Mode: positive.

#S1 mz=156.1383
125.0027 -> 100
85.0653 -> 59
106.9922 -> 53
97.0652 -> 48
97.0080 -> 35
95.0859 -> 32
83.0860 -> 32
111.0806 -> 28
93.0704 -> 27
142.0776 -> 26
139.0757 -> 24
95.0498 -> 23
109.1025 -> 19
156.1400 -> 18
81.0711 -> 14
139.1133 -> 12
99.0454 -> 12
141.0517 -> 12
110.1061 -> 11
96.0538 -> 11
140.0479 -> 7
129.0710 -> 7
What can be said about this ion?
Composition C9H18NO+; not identified further. Some main peaks are unassigned, so the spectrum may be mixed. Retention 3.0 min.

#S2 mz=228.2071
183.1492 -> 100 = C10H19N2O+ (loss of C2H7N)
156.1383 -> 96 = C9H18NO+ (loss of C3H8N2)
157.1419 -> 12
184.1551 -> 12
115.0756 -> 8
184.1722 -> 7
109.1015 -> 7 = C8H13+ (loss of C4H13N3O)
149.0618 -> 6
95.0859 -> 6 = C7H11+ (loss of C5H15N3O)
99.0447 -> 5
81.0713 -> 4
85.0663 -> 4
183.1268 -> 4
121.1028 -> 4
107.0870 -> 3
165.1301 -> 3
97.0661 -> 3
193.1253 -> 3
123.0822 -> 3
210.1518 -> 3
147.1187 -> 3
93.0712 -> 3
What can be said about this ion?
Best ion formula, uncertain: C12H26N3O+. The call may need more than this one scan. (p = 0.71). Retention 2.9 min.

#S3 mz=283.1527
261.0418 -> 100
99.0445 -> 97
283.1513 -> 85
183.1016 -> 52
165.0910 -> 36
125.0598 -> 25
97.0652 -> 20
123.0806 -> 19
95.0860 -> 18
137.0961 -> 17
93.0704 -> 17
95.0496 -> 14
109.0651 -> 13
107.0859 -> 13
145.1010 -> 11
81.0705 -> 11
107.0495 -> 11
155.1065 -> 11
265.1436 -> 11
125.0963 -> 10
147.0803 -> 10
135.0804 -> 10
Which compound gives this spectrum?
Precursor loses H2O to 265.1436, C6H10O4 to 137.0961. Low-mass fragments fit 147.0803 C10H11O+, 145.1010 C11H13+, 137.0961 C9H13O+, 125.0963 C8H13O+, 125.0598 C7H9O2+, 109.0651 C7H9O+, 107.0859 C8H11+, 107.0495 C7H7O+, 99.0445 C5H7O2+, 97.0652 C6H9O+, 95.0860 C7H11+, 95.0496 C6H7O+, 93.0704 C7H9+, 81.0705 C6H9+. No confident formula. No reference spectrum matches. Retention 2.8 min.

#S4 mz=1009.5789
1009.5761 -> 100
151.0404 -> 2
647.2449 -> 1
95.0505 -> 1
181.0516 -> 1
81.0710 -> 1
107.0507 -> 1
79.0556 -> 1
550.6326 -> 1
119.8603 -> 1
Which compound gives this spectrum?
Best ion formula, uncertain: C44H90NaO23+. Another ion of the same compound would help confirm this. Retention 3.0 min.

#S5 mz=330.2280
151.0754 -> 100 = C9H11O2+ (loss of C8H21NO3)
137.0598 -> 61 = C8H9O2+ (loss of C9H23NO3)
315.0860 -> 58
155.1067 -> 51 = C9H15O2+ (loss of C8H17NO3)
287.1272 -> 44
267.1588 -> 43 = C15H23O4+ (loss of C2H9NO)
189.0911 -> 36
227.1066 -> 31
255.1012 -> 31
209.1204 -> 30
149.0597 -> 26 = C9H9O2+ (loss of C8H23NO3)
83.0861 -> 25 = C6H11+
163.0753 -> 25 = C10H11O2+ (loss of C7H21NO3)
285.1167 -> 21
95.0860 -> 19 = C7H11+
111.0808 -> 17 = C7H11O+
175.0989 -> 17 = C11H13NO+•
195.0834 -> 16
109.0652 -> 16 = C7H9O+
253.0863 -> 16
123.0806 -> 16
253.1262 -> 16
What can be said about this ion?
Ion C17H32NO5+, likely [M+NH4]+ of C17H28O5; structure open. (p = 0.76). Retention 2.8 min.

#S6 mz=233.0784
233.0783 -> 100 = precursor
115.0756 -> 12 = C6H11O2+ (loss of C5H3NaO2)
83.0862 -> 2 = C6H11+ (loss of C5H3NaO4)
97.0652 -> 2 = C6H9O+ (loss of C5H5NaO3)
116.0789 -> 1
111.0455 -> 1
101.0975 -> 1
Best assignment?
Tentatively 2-(2-Hydroxyethoxy)ethyl benzoate, O=C(OCCOCCO)c1ccccc1 (C11H14O4, [M+Na]+). Class: Benzene and substituted derivatives. Another ion of the same compound would help confirm this. (p = 0.62). Retention 3.0 min.

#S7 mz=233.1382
111.0443 -> 100 = C6H7O2+ (loss of C5H14O3)
101.0601 -> 95 = C5H9O2+ (loss of C6H12O3)
129.0547 -> 88 = C6H9O3+ (loss of C5H12O2)
147.0651 -> 45 = C6H11O4+ (loss of C5H10O)
215.1277 -> 34 = C11H19O4+ (loss of H2O)
83.0497 -> 16 = C5H7O+ (loss of C6H14O4)
112.0476 -> 8
130.0580 -> 7
102.0634 -> 6
216.1310 -> 6
105.0914 -> 5 = C5H13O2+ (loss of C6H8O3)
87.0810 -> 5 = C5H11O+ (loss of C6H10O4)
197.1170 -> 4 = C11H17O3+ (loss of 2 H2O)
148.0685 -> 4
179.1065 -> 2
179.0705 -> 2
Which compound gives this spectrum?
Tentatively neopentyl glycol adipate, CC(C)(CO)COC(=O)CCCCC(=O)O (C11H20O5, [M+H]+). (p = 0.51). Retention 2.8 min.
Ranked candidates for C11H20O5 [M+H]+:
  neopentyl glycol adipate, CC(C)(CO)COC(=O)CCCCC(=O)O, p=51%
  6-(3-hydroxypentoxy)-6-oxohexanoic acid, CCC(O)CCOC(=O)CCCCC(=O)O, p=4%
  not listed, p=45%

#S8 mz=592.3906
103.0758 -> 100 = C5H11O2+
89.0603 -> 40 = C4H9O2+
147.1016 -> 37 = C7H15O3+
133.0861 -> 28
87.0447 -> 8 = C4H7O2+
117.0913 -> 7 = C6H13O2+
177.1146 -> 6
104.0791 -> 6
181.0521 -> 5
148.1048 -> 4
191.1301 -> 3
103.0404 -> 2
134.0909 -> 2
95.0504 -> 2
90.0645 -> 2
131.0719 -> 2
123.0459 -> 2
Identity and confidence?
Tentatively COCCOCCOCCOCCOCCOCCOCCOCCOCCOCCOCCOCCOC (C26H54O13, [M+NH4]+). Class: Organooxygen compounds. (p = 0.57). Retention 2.9 min.
Ranked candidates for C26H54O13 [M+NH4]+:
  COCCOCCOCCOCCOCCOCCOCCOCCOCCOCCOCCOCCOC, p=57%
  not listed, p=43%

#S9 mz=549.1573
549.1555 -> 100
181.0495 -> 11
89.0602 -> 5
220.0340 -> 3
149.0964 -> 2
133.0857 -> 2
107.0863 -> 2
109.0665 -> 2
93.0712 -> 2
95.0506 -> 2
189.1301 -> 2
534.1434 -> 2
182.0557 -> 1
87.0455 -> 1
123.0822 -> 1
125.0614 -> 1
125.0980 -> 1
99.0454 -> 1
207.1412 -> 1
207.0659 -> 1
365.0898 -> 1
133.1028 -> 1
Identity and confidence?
Low-mass fragments fit 149.0964 C10H13O+, 107.0863 C8H11+, 89.0602 C4H9O2+. Possible markers: 89.0602 (polyethylene glycol unit). No confident formula. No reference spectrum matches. Retention 3.0 min.

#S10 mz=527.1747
181.0494 -> 100 = C9H9O4+
185.0807 -> 14 = C9H13O4+
182.0528 -> 11
199.0600 -> 7 = C9H11O5+
153.0546 -> 6 = C8H9O3+
325.0915 -> 6 = C15H17O8+
155.0702 -> 4 = C8H11O3+
140.0468 -> 3
343.1021 -> 2
81.0340 -> 2
Identity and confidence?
[M+H]+ of C24H30O13; a weak lead is COc1cc(C(=O)OCC2OC(Oc3cc(OC)c(OC)c(OC)c3)C(O)C(O)C2O)cc(OC)c1O or something close to it. Class: Tannins. (p = 0.53). Retention 2.9 min.
Ranked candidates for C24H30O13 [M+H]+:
  COc1cc(C(=O)OCC2OC(Oc3cc(OC)c(OC)c(OC)c3)C(O)C(O)C2O)cc(OC)c1O, p=12%
  COc1cc(OC)c(OC2OC(COC(=O)c3cc(OC)c(O)c(OC)c3)C(O)C(O)C2O)c(OC)c1 (in silico), p=4%
  not listed, p=84%

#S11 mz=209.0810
177.0545 -> 100 = C10H9O3+ (loss of CH4O)
209.0807 -> 80 = precursor
109.1014 -> 73 = C8H13+ (loss of C3O4)
135.1168 -> 66
149.0597 -> 59 = C9H9O2+ (loss of C2H4O2)
191.0701 -> 55 = C11H11O3+ (loss of H2O)
121.0649 -> 40 = C8H9O+ (loss of C3H4O3)
145.0284 -> 39 = C9H5O2+ (loss of C2H8O2)
133.1012 -> 35
167.0702 -> 27 = C9H11O3+ (loss of C2H2O)
95.0859 -> 25 = C7H11+ (loss of C4H2O4)
137.0961 -> 25 = C9H13O+ (loss of C2O3)
175.1480 -> 24
119.0857 -> 24 = C9H11+ (loss of C2H2O4)
107.0858 -> 23 = C8H11+ (loss of C3H2O4)
93.0703 -> 21 = C7H9+ (loss of C4H4O4)
103.0546 -> 21 = C8H7+ (loss of C3H6O4)
193.1586 -> 21
131.0492 -> 19 = C9H7O+ (loss of C2H6O3)
123.0806 -> 18
151.1116 -> 17
181.0857 -> 16 = C10H13O3+ (loss of CO)
What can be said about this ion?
Tentatively Sinapaldehyde, COc1cc(C=CC=O)cc(OC)c1O (C11H12O4, [M+H]+). (p = 0.53). Retention 2.8 min.
Ranked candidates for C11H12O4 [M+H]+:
  Sinapaldehyde, COc1cc(C=CC=O)cc(OC)c1O, p=53%
  not listed, p=47%

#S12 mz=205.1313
205.1312 -> 100 = precursor
178.1201 -> 64 = C9H17NNaO+ (loss of HCN)
179.1236 -> 7
145.0648 -> 3
149.0961 -> 3 = C10H13O+ (loss of H5N2Na)
196.1309 -> 2
161.0959 -> 2
What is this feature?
Best ion formula, uncertain: C10H18N2NaO+. (p = 0.85). Retention 2.9 min.

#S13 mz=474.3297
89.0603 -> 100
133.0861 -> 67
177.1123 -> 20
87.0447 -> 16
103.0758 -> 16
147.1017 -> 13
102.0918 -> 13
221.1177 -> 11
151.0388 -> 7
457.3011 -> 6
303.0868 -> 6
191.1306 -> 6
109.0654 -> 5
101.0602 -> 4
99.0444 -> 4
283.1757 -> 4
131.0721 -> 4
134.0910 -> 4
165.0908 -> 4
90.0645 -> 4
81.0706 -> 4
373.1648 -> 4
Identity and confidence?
Low-mass fragments fit 151.0388 C8H7O3+, 147.1017 C7H15O3+, 103.0758 C5H11O2+, 102.0918 C5H12NO+, 89.0603 C4H9O2+, 87.0447 C4H7O2+. Possible markers: 89.0603 (polyethylene glycol unit). No confident formula. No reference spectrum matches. Retention 2.8 min.

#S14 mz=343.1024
181.0494 -> 100 = C9H9O4+ (loss of C6H10O5)
182.0528 -> 12
137.0597 -> 11 = C8H9O2+
81.0341 -> 7 = C5H5O+
325.0914 -> 7 = C15H17O8+ (loss of H2O)
76.0399 -> 7
251.2003 -> 6
140.0467 -> 6
163.0753 -> 6 = C10H11O2+ (loss of C5H8O7)
155.0702 -> 6 = C8H11O3+ (loss of C7H8O6)
95.0860 -> 6 = C7H11+
326.2324 -> 4
109.1015 -> 4 = C8H13+
199.0599 -> 4
109.0287 -> 4
81.0705 -> 4
85.0290 -> 3
233.1897 -> 3
133.0649 -> 3
273.1667 -> 3
171.0652 -> 2
97.0288 -> 2
What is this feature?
[M+H-H2O]+ of C15H20O10; a weak lead is COc1cc(C(=O)OCC2OC(O)C(O)C(O)C2O)cc(OC)c1O or something close to it. (p = 0.58). Retention 2.9 min.
Ranked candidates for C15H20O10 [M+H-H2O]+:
  COc1cc(C(=O)OCC2OC(O)C(O)C(O)C2O)cc(OC)c1O, p=58%
  Benzoic acid + 1O, 2MeO, O-Hex, COc1cc(C(=O)OC2OC(CO)C(O)C(O)C2O)cc(OC)c1O, p=4%
  not listed, p=38%

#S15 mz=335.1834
335.1825 -> 100 = precursor
86.0606 -> 25
317.1779 -> 8
283.1538 -> 6 = C15H23O5+ (loss of C2H5Na)
99.0445 -> 5 = C5H7O2+
93.0704 -> 5 = C7H9+
149.0959 -> 5 = C10H13O+ (loss of C7H15NaO4)
109.0650 -> 5 = C7H9O+
95.0497 -> 5 = C6H7O+
133.1013 -> 4
81.0704 -> 4 = C6H9+
191.1067 -> 4 = C12H15O2+ (loss of C5H13NaO3)
125.0962 -> 4 = C8H13O+
251.1290 -> 4 = C14H19O4+ (loss of C3H9NaO)
95.0860 -> 4 = C7H11+
319.1575 -> 4
107.0859 -> 4 = C8H11+
123.0805 -> 4
111.0443 -> 4 = C6H7O2+
111.0808 -> 4 = C7H11O+
121.0652 -> 4 = C8H9O+
119.0858 -> 4 = C9H11+
What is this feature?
Best ion formula, uncertain: C17H28NaO5+. This scan alone may not settle the call. (p = 0.83). Retention 2.9 min.
Ranked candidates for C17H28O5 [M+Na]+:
  Arteether, CCOC1OC2OC3(C)CCC4C(C)CCC(C1C)C24OO3, p=19%
  not listed, p=81%

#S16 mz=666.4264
89.0602 -> 100 = C4H9O2+
103.0757 -> 100 = C5H11O2+
133.0860 -> 64
147.1016 -> 32 = C7H15O3+
177.1121 -> 20 = C8H17O4+
181.0495 -> 20 = C9H9O4+
87.0446 -> 18 = C4H7O2+
117.0912 -> 6 = C6H13O2+
131.0703 -> 6 = C6H11O3+
104.0789 -> 6
90.0635 -> 5
134.0894 -> 5
649.4084 -> 4
221.1378 -> 3
175.0961 -> 3
148.1049 -> 3
88.0399 -> 3
191.1280 -> 3
447.3444 -> 3
178.1153 -> 3
182.0524 -> 2
Annotation?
Likely COCCOCCOCCOCCOCCOCCOCCOCCOCCOCCOCCOCCOCCOCCO (C29H60O15, [M+NH4]+). (p = 0.72). Retention 2.8 min.
Ranked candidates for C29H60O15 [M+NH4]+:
  COCCOCCOCCOCCOCCOCCOCCOCCOCCOCCOCCOCCOCCOCCO, p=72%
  not listed, p=28%

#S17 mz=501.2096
501.2093 -> 100 = precursor
89.0602 -> 43 = C4H9O2+
133.0860 -> 31
89.0239 -> 18 = C3H5O3+
87.0446 -> 10 = C4H7O2+
103.0758 -> 9 = C5H11O2+
177.1123 -> 7 = C8H17O4+
147.1014 -> 3 = C7H15O3+
101.0613 -> 3
341.1372 -> 3 = C18H22NaO5+ (loss of C7H12O4)
99.0456 -> 3
109.0664 -> 2
131.0720 -> 2
103.0395 -> 2 = C4H7O3+
141.0910 -> 2 = C8H13O2+
133.0515 -> 2
95.0506 -> 2
469.2573 -> 2
181.0524 -> 2
117.0927 -> 2
95.0871 -> 2
485.2685 -> 2
Which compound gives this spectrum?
[M+Na]+ of C25H34O9; a weak lead is OCC1OC(OC(CCc2ccc(O)cc2)CC(O)CCc2ccc(O)cc2)C(O)C(O)C1O or something close to it. Another ion of the same compound would help confirm this. (p = 0.50). Retention 2.9 min.

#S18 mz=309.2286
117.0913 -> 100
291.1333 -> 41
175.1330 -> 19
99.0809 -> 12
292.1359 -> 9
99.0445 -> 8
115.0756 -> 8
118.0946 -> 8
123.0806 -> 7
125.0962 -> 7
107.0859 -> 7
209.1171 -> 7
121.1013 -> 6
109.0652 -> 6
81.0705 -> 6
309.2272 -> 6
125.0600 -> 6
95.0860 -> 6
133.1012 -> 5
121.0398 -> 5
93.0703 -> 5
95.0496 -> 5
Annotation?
Low-mass fragments fit 121.1013 C9H13+, 117.0913 C6H13O2+, 109.0652 C7H9O+, 107.0859 C8H11+, 99.0809 C6H11O+, 99.0445 C5H7O2+, 95.0860 C7H11+, 95.0496 C6H7O+, 93.0703 C7H9+, 81.0705 C6H9+. No confident formula. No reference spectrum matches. Retention 2.9 min.

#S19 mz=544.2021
181.0495 -> 100 = C9H9O4+
185.0807 -> 20 = C9H13O4+
182.0529 -> 11
199.0600 -> 9 = C9H11O5+
325.0915 -> 6 = C15H17O8+
153.0546 -> 5 = C8H9O3+
343.1021 -> 4 = C15H19O9+
155.0702 -> 4 = C8H11O3+
89.0602 -> 3
186.0842 -> 2
140.0467 -> 2
What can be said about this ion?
[M+NH4]+ of C24H30O13; a weak lead is COc1cc(C(=O)OCC2OC(Oc3cc(OC)c(OC)c(OC)c3)C(O)C(O)C2O)cc(OC)c1O or something close to it. Class: Tannins. (p = 0.53). Retention 2.9 min.
Ranked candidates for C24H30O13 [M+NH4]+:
  COc1cc(C(=O)OCC2OC(Oc3cc(OC)c(OC)c(OC)c3)C(O)C(O)C2O)cc(OC)c1O, p=38%
  not listed, p=62%

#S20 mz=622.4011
103.0758 -> 100 = C5H11O2+
89.0603 -> 95 = C4H9O2+
133.0860 -> 65
147.1016 -> 36 = C7H15O3+
177.1122 -> 20 = C8H17O4+
87.0447 -> 14 = C4H7O2+
104.0791 -> 7
117.0913 -> 5 = C6H13O2+
134.0894 -> 5
605.3751 -> 5 = C27H57O14+ (loss of NH3)
90.0635 -> 5
181.0492 -> 5 = C9H9O4+
131.0706 -> 5 = C6H11O3+
175.0963 -> 4
622.4062 -> 4 = precursor
148.1048 -> 3
221.1379 -> 3
295.1325 -> 3
88.0398 -> 3
447.3474 -> 3
178.1153 -> 2
191.1277 -> 2
Identity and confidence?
Tentatively COCCOCCOCCOCCOCCOCCOCCOCCOCCOCCOCCOCCOCCO (C27H56O14, [M+NH4]+). Class: Organooxygen compounds. (p = 0.65). Retention 2.8 min.
Ranked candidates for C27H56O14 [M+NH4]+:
  COCCOCCOCCOCCOCCOCCOCCOCCOCCOCCOCCOCCOCCO, p=65%
  not listed, p=35%

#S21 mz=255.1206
255.1201 -> 100 = precursor
81.0705 -> 11 = C6H9+ (loss of C5H11NaO5)
109.0652 -> 10 = C7H9O+ (loss of C4H11NaO4)
137.0961 -> 9 = C9H13O+ (loss of C2H7NaO4)
125.0600 -> 9 = C7H9O2+ (loss of C4H11NaO3)
219.1014 -> 8
95.0860 -> 8 = C7H11+ (loss of C4H9NaO5)
93.0704 -> 7 = C7H9+ (loss of C4H11NaO5)
95.0497 -> 6 = C6H7O+ (loss of C5H13NaO4)
99.0444 -> 6 = C5H7O2+ (loss of C6H13NaO3)
119.0857 -> 6 = C9H11+ (loss of C2H9NaO5)
107.0859 -> 6 = C8H11+ (loss of C3H9NaO5)
123.1170 -> 6 = C9H15+ (loss of C2H5NaO5)
191.1064 -> 6
237.1116 -> 6
109.1015 -> 6 = C8H13+ (loss of C3H7NaO5)
123.0809 -> 5
83.0498 -> 5 = C5H7O+ (loss of C6H13NaO4)
111.0810 -> 5 = C7H11O+ (loss of C4H9NaO4)
237.1526 -> 5
193.1246 -> 5
196.1694 -> 5
Identity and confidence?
Ion C11H20NaO5+, likely [M+Na]+ of C11H20O5; structure open. Another ion of the same compound would help confirm this. (p = 0.89). Retention 2.9 min.

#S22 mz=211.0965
149.0596 -> 100 = C9H9O2+ (loss of C2H6O2)
105.0338 -> 61 = C7H5O+ benzoyl
150.0629 -> 12
106.0370 -> 6
95.0495 -> 3
Which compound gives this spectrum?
Likely 2-(2-Hydroxyethoxy)ethyl benzoate, O=C(OCCOCCO)c1ccccc1 (C11H14O4, [M+H]+). Class: Benzene and substituted derivatives. (p = 0.76). Retention 3.0 min.
Ranked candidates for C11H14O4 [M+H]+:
  2-(2-Hydroxyethoxy)ethyl benzoate, O=C(OCCOCCO)c1ccccc1, p=76%
  not listed, p=24%

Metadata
Source given for the study: environmental samples
Mass spectrometer: Q Exactive
Study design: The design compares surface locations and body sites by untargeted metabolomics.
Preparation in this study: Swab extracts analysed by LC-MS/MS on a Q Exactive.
Material: car surface swab
Area: top
Study: MS Human habitat Group 3
MassIVE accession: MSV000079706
